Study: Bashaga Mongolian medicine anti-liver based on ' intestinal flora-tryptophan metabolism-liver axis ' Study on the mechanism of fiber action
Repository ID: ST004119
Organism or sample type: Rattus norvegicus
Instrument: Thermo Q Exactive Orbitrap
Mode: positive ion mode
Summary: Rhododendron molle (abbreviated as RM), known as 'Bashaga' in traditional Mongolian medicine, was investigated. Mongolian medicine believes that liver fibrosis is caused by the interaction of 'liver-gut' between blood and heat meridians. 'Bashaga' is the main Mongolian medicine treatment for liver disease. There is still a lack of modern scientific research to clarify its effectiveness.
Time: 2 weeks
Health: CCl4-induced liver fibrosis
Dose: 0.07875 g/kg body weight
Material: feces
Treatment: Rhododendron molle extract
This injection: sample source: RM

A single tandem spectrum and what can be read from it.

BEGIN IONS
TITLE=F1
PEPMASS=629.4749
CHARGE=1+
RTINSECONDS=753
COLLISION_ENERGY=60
57.0707 8 C4H9+
81.0705 8 C6H9+
95.0863 7 C7H11+
398.8427 7
458.7933 8
482.5287 7
629.4755 100 precursor
END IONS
Ion formula probably C37H66NaO6+.
